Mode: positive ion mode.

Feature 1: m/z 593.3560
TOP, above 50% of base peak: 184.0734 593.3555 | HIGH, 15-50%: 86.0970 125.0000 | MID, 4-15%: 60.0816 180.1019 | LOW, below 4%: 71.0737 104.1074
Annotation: A weak lead: PC 20:3;O, C28H50NO9P, [M+NH4]+. Estimated probability 0.64. RT = 7.8 min.
Peak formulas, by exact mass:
- 60.0816 C3H10N+
- 86.0970 C5H12N+
- 125.0000 C2H6O4P+
- 180.1019 C10H14NO2+
- 184.0734 C5H15NO4P+
- 593.3555 C28H54N2O9P+ (precursor)

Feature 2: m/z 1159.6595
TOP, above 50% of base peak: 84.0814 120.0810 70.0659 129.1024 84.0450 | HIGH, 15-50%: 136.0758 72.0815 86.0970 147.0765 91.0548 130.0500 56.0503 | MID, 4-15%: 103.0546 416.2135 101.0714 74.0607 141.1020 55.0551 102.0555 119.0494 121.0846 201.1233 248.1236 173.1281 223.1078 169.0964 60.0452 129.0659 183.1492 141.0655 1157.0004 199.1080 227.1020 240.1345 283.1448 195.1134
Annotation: Low-mass fragments fit 147.0765 C5H11N2O3+, 136.0758 C8H10NO+, 130.0500 C5H8NO3+, 129.1024 C6H13N2O+, 129.0659 C5H9N2O2+, 120.0810 C8H10N+, 103.0546 C8H7+, 102.0555 C4H8NO2+, 101.0714 C4H9N2O+, 91.0548 C7H7+, 86.0970 C5H12N+, 84.0814 C5H10N+, 84.0450 C4H6NO+, 74.0607 C3H8NO+, 72.0815 C4H10N+, 70.0659 C4H8N+. Commonly read as 136.0758 (tyrosine immonium), 120.0810 (phenylalanine immonium), 91.0548 (benzyl or tropylium), though other structures fit. RT = 7.9 min

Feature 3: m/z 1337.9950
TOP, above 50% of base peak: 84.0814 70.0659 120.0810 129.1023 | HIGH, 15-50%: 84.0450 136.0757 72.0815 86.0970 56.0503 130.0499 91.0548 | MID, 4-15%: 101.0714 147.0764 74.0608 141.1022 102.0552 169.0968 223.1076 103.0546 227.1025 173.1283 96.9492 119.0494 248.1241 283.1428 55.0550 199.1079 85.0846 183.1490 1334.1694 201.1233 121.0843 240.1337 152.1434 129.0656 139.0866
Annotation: Low-mass fragments fit 130.0499 C5H8NO3+, 129.1023 C6H13N2O+, 120.0810 C8H10N+, 103.0546 C8H7+, 102.0552 C4H8NO2+, 101.0714 C4H9N2O+, 91.0548 C7H7+, 86.0970 C5H12N+, 84.0814 C5H10N+, 84.0450 C4H6NO+, 74.0608 C3H8NO+, 72.0815 C4H10N+, 70.0659 C4H8N+. Commonly read as 120.0810 (phenylalanine immonium), 91.0548 (benzyl or tropylium), 86.0970 (leucine or isoleucine immonium), though other structures fit. RT = 7.9 min

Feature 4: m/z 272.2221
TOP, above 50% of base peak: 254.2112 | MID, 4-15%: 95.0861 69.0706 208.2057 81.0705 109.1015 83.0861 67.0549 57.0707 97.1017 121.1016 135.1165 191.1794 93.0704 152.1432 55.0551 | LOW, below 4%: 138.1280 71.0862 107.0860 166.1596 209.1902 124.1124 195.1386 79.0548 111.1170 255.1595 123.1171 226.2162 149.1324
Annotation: The ion is C15H30NO3+. RT = 7.8 min

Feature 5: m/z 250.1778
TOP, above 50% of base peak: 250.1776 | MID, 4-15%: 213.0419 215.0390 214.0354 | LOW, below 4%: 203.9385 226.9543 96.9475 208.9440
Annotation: The ion is C13H25NNaO2+. This ion alone may not settle the call. RT = 7.3 min

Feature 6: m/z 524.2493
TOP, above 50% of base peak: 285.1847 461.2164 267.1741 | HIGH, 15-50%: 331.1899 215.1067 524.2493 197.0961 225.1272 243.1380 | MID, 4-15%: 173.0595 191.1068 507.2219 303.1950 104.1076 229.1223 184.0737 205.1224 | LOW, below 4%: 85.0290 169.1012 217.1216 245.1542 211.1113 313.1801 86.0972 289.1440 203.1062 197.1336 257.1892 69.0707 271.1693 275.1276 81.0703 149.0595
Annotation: C26H38NO10+; most likely C26H34O10 as [M+NH4]+. No structure assigned. RT = 7.4 min

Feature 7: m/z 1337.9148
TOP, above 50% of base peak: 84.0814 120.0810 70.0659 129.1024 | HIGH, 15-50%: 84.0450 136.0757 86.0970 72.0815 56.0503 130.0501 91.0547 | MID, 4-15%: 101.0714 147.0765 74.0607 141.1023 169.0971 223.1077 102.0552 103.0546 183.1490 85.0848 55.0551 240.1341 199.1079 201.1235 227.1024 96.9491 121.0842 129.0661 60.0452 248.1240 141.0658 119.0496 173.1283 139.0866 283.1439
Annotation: Low-mass fragments fit 147.0765 C5H11N2O3+, 130.0501 C5H8NO3+, 129.1024 C6H13N2O+, 129.0661 C5H9N2O2+, 120.0810 C8H10N+, 103.0546 C8H7+, 102.0552 C4H8NO2+, 101.0714 C4H9N2O+, 91.0547 C7H7+, 86.0970 C5H12N+, 84.0814 C5H10N+, 84.0450 C4H6NO+, 74.0607 C3H8NO+, 72.0815 C4H10N+, 70.0659 C4H8N+, 60.0452 C2H6NO+. Commonly read as 120.0810 (phenylalanine immonium), 91.0547 (benzyl or tropylium), 86.0970 (leucine or isoleucine immonium), though other structures fit. RT = 7.9 min

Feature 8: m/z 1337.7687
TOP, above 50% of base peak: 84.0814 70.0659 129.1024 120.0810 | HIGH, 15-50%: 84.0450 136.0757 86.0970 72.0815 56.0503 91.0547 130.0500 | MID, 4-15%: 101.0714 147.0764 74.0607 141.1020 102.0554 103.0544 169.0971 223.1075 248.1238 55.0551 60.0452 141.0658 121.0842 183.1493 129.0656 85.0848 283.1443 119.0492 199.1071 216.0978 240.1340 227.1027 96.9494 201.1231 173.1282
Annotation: Low-mass fragments fit 130.0500 C5H8NO3+, 129.1024 C6H13N2O+, 120.0810 C8H10N+, 119.0492 C8H7O+, 103.0544 C8H7+, 102.0554 C4H8NO2+, 101.0714 C4H9N2O+, 91.0547 C7H7+, 86.0970 C5H12N+, 84.0814 C5H10N+, 84.0450 C4H6NO+, 74.0607 C3H8NO+, 72.0815 C4H10N+, 70.0659 C4H8N+, 60.0452 C2H6NO+. Commonly read as 120.0810 (phenylalanine immonium), 91.0547 (benzyl or tropylium), 86.0970 (leucine or isoleucine immonium), though other structures fit. RT = 7.9 min

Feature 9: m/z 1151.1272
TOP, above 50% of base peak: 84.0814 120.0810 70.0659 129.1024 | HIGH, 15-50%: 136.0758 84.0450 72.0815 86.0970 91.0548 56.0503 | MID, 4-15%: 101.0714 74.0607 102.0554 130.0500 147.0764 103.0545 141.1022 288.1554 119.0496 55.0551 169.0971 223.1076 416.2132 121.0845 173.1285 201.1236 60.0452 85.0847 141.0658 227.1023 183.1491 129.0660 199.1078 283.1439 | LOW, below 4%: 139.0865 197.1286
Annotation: Low-mass fragments fit 136.0758 C8H10NO+, 130.0500 C5H8NO3+, 129.1024 C6H13N2O+, 129.0660 C5H9N2O2+, 120.0810 C8H10N+, 103.0545 C8H7+, 102.0554 C4H8NO2+, 101.0714 C4H9N2O+, 91.0548 C7H7+, 86.0970 C5H12N+, 84.0814 C5H10N+, 84.0450 C4H6NO+, 74.0607 C3H8NO+, 72.0815 C4H10N+, 70.0659 C4H8N+. Commonly read as 136.0758 (tyrosine immonium), 120.0810 (phenylalanine immonium), 91.0548 (benzyl or tropylium), though other structures fit. RT = 7.9 min

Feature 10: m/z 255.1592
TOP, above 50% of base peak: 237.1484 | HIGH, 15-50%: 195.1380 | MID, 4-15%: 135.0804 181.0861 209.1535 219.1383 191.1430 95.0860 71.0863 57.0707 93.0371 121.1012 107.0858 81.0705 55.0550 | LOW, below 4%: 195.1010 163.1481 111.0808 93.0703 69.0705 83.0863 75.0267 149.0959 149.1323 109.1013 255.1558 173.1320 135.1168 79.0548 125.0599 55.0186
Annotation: C14H23O4+; most likely C14H22O4 as [M+H]+. No structure assigned. RT = 7.7 min

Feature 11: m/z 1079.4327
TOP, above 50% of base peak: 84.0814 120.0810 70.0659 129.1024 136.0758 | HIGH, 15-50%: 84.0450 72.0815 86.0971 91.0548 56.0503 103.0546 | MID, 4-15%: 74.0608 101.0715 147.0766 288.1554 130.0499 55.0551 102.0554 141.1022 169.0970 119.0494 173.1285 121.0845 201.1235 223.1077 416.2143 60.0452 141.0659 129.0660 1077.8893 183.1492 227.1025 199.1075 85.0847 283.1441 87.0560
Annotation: Low-mass fragments fit 147.0766 C5H11N2O3+, 141.0659 C6H9N2O2+, 136.0758 C8H10NO+, 130.0499 C5H8NO3+, 129.1024 C6H13N2O+, 129.0660 C5H9N2O2+, 120.0810 C8H10N+, 103.0546 C8H7+, 102.0554 C4H8NO2+, 101.0715 C4H9N2O+, 91.0548 C7H7+, 86.0971 C5H12N+, 84.0814 C5H10N+, 84.0450 C4H6NO+, 74.0608 C3H8NO+, 72.0815 C4H10N+, 70.0659 C4H8N+. Commonly read as 136.0758 (tyrosine immonium), 120.0810 (phenylalanine immonium), 91.0548 (benzyl or tropylium), though other structures fit. RT = 7.9 min

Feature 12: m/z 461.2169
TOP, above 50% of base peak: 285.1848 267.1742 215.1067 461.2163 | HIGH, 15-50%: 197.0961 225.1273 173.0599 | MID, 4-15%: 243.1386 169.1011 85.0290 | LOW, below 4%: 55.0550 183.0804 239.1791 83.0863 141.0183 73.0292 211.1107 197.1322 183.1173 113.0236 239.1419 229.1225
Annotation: C25H33O8+; most likely C25H32O8 as [M+H]+. No structure assigned. RT = 7.4 min

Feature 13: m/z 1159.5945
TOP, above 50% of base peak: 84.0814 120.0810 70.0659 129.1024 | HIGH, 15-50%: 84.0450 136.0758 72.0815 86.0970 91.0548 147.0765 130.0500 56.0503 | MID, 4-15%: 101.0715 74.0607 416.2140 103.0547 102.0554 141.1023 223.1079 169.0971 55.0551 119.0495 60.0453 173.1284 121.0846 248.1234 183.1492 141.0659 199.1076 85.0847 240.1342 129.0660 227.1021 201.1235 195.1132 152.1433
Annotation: Low-mass fragments fit 147.0765 C5H11N2O3+, 141.0659 C6H9N2O2+, 136.0758 C8H10NO+, 130.0500 C5H8NO3+, 129.1024 C6H13N2O+, 120.0810 C8H10N+, 103.0547 C8H7+, 102.0554 C4H8NO2+, 101.0715 C4H9N2O+, 91.0548 C7H7+, 86.0970 C5H12N+, 84.0814 C5H10N+, 84.0450 C4H6NO+, 74.0607 C3H8NO+, 72.0815 C4H10N+, 70.0659 C4H8N+. Commonly read as 136.0758 (tyrosine immonium), 120.0810 (phenylalanine immonium), 91.0548 (benzyl or tropylium), though other structures fit. RT = 7.9 min

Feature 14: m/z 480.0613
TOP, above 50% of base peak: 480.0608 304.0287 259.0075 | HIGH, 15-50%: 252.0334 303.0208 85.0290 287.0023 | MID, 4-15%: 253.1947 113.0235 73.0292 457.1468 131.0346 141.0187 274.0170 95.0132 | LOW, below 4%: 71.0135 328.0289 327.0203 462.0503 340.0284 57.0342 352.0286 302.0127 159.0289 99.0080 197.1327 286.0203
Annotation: Low-mass fragments fit 141.0187 C6H5O4+, 131.0346 C5H7O4+, 113.0235 C5H5O3+, 85.0290 C4H5O2+, 73.0292 C3H5O2+. RT = 7.5 min

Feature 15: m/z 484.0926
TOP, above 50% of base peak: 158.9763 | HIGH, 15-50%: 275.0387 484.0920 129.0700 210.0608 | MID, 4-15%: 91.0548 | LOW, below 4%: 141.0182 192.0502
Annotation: Low-mass fragments fit 129.0700 C10H9+, 91.0548 C7H7+. RT = 7.8 min

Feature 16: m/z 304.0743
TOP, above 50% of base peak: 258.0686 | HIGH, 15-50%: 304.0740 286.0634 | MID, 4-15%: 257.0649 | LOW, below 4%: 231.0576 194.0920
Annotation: Candidate ion formulas, none certain: C16H15ClNO3+ 0.29. RT = 7.4 min

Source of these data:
Organism: Homo sapiens
Study design: Human samples measured on a Q Exactive instrument, with pooled QC and blank runs.
Method: Q Exactive
Title: data grenoble-08-06-2020-blabla
